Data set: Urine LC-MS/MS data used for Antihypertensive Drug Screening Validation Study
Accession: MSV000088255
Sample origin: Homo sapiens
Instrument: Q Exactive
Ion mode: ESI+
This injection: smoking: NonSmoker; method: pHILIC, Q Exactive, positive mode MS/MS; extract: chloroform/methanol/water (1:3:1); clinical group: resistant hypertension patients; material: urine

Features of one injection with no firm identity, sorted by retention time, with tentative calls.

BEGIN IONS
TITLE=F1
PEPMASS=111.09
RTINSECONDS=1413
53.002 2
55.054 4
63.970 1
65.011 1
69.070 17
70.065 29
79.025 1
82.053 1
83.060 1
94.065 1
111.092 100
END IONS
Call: By mass alone: 70.065 C4H8N+, 69.070 C5H9+, 55.054 C4H7+. Commonly read as 70.065 (proline immonium), though other structures fit.

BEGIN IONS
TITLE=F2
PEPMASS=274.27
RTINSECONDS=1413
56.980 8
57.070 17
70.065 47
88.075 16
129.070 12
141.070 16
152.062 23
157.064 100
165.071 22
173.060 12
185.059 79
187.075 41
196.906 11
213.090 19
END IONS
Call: By mass alone: 70.065 C4H8N+, 57.070 C4H9+. Commonly read as 70.065 (proline immonium), though other structures fit.

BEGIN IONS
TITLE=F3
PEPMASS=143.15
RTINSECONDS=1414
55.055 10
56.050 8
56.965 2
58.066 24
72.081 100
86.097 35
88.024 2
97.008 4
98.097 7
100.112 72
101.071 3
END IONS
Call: The ion at 72.081 would be the monomer if this is a proton-bound dimer.

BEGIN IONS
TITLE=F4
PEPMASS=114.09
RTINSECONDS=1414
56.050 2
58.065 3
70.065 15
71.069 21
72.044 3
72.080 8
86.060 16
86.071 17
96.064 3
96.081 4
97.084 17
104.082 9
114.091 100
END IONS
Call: By mass alone: 96.081 C6H10N+, 86.071 C3H8N3+, 86.060 C4H8NO+, 72.080 C4H10N+, 72.044 C3H6NO+, 70.065 C4H8N+, 58.065 C3H8N+, 56.050 C3H6N+. Commonly read as 70.065 (proline immonium), though other structures fit.

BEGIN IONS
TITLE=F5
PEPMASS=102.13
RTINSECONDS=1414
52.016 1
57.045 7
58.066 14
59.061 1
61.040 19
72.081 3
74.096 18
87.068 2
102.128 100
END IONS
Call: Unassigned.

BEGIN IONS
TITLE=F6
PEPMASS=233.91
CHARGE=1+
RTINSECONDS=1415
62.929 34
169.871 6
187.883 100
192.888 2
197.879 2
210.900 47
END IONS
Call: Likely inorganic or metal-containing ion. Confidence 0.80.

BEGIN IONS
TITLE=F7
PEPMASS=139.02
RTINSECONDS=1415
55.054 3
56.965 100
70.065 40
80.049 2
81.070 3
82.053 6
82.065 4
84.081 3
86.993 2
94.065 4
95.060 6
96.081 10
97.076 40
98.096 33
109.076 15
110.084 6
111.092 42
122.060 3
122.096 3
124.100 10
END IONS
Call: Not annotated.

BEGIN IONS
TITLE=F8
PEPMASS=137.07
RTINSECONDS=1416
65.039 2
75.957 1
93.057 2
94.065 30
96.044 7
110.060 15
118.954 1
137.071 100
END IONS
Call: By mass alone: 110.060 C6H8NO+, 96.044 C5H6NO+, 94.065 C6H8N+, 65.039 C5H5+.

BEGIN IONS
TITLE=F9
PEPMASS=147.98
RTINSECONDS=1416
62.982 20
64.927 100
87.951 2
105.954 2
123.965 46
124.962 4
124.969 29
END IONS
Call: Likely inorganic or metal-containing ion. Confidence 0.80.

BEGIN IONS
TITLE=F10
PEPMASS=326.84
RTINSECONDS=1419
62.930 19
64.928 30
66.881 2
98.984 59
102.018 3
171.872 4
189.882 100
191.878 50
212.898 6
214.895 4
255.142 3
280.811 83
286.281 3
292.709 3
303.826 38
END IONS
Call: Likely inorganic or metal-containing ion. Confidence 0.80.

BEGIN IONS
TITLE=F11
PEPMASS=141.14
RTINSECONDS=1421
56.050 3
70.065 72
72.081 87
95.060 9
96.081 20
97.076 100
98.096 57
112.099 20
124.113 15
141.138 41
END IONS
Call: By mass alone: 98.096 C6H12N+, 97.076 C5H9N2+, 96.081 C6H10N+, 72.081 C4H10N+, 70.065 C4H8N+. Commonly read as 70.065 (proline immonium), though other structures fit.

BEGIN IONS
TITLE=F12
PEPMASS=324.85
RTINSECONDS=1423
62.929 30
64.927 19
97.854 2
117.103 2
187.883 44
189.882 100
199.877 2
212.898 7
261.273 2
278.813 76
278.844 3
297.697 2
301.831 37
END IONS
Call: Likely inorganic or metal-containing ion. Confidence 0.80.

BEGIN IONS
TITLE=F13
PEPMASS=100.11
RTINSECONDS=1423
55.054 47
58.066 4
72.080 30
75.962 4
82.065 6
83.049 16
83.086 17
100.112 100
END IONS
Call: By mass alone: 72.080 C4H10N+.

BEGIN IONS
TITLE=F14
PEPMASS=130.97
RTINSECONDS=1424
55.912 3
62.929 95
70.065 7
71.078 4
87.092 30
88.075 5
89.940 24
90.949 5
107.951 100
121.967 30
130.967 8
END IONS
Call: Likely inorganic or metal-containing ion. Confidence 0.80.

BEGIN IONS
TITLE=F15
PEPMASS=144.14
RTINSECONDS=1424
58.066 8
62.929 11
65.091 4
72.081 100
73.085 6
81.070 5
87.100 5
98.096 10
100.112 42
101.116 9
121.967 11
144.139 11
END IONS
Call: By mass alone: 100.112 C6H14N+, 72.081 C4H10N+, 58.066 C3H8N+.

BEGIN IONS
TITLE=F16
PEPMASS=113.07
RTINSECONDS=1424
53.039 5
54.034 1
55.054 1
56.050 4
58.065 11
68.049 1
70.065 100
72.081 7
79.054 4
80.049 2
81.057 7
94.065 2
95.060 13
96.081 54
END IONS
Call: By mass alone: 95.060 C5H7N2+, 70.065 C4H8N+, 58.065 C3H8N+. Commonly read as 70.065 (proline immonium), though other structures fit.
